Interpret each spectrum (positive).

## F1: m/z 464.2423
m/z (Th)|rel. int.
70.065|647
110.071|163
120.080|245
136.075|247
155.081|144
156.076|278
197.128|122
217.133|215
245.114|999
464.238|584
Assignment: Small ions: 70.065 C4H8N+. Commonly read as 70.065 (proline immonium), though other structures fit. Formula: undetermined. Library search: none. Retention 298 s.

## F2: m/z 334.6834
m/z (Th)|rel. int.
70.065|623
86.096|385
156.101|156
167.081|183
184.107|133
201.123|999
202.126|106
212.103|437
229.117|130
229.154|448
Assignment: Small ions: 86.096 C5H12N+, 70.065 C4H8N+. Commonly read as 86.096 (leucine or isoleucine immonium), 70.065 (proline immonium), though other structures fit. Formula: undetermined. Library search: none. Retention 294 s.

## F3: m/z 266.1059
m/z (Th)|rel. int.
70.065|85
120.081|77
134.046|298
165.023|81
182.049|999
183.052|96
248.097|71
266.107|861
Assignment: Likely CSc1nc(NCC=C(C)CO)c2[nH]cnc2n1 (C11H15N5OS, [M+H]+). Retention 290 s.
Fragment ions: m/z 70.065 C4H8N+ loss of C7H8N4OS | m/z 134.046 C5H4N5+ loss of C6H12OS | m/z 165.023 C6H5N4S+ from *c1nc(SC)nc2nc[nH]c12 | m/z 182.049 C6H8N5S+ from *Nc1nc(SC)nc2nc[nH]c12 | m/z 248.097 C11H14N5S+ loss of H2O | m/z 266.107 C11H16N5OS+ precursor
Ranked candidates for C11H15N5OS [M+H]+: CSc1nc(NCC=C(C)CO)c2[nH]cnc2n1: 0.73 | not listed: 0.27

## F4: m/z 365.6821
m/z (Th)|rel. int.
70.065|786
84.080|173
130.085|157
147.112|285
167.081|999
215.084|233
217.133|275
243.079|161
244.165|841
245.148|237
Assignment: Small ions: 84.080 C5H10N+, 70.065 C4H8N+. Commonly read as 84.080 (lysine or pipecolate immonium), 70.065 (proline immonium), though other structures fit. Formula: undetermined. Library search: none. Retention 299 s.

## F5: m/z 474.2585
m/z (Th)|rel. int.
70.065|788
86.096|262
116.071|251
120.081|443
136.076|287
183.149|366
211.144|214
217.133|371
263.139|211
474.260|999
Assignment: Tentative composition C20H36N5O8+. This spectrum alone may not be enough to confirm it. Retention 297 s.
Fragment ions: m/z 70.065 C4H8N+ | m/z 86.096 C5H12N+ | m/z 116.071 C5H10NO2+ | m/z 136.076 C8H10NO+ | m/z 217.133 C13H17N2O+ | m/z 474.260 C20H36N5O8+ precursor

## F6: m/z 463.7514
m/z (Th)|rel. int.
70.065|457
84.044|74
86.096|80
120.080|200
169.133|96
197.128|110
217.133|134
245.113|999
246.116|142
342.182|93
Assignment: Small ions: 86.096 C5H12N+, 70.065 C4H8N+. Commonly read as 70.065 (proline immonium), though other structures fit. Formula: undetermined. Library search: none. Retention 301 s.

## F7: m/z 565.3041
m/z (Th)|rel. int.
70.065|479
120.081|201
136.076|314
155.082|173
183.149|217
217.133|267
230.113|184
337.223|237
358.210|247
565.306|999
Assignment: Small ions: 70.065 C4H8N+. Commonly read as 70.065 (proline immonium), though other structures fit. Formula: undetermined. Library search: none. Retention 297 s.

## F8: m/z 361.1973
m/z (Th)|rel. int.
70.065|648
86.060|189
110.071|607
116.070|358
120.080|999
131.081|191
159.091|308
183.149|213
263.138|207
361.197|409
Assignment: Small ions: 116.070 C5H10NO2+, 86.060 C4H8NO+, 70.065 C4H8N+. Commonly read as 70.065 (proline immonium), though other structures fit. Formula candidates: C16H29N2O7+ (93% of fragment height). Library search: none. Retention 298 s.

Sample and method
Organism or sample type: Burkholderia
MS platform: impact
This injection: extract: solid-phase extraction; medium: LB; strain: Burkholderia thailandensis E264; time: 24 h
Title: Burkholderia trimethoprim LB
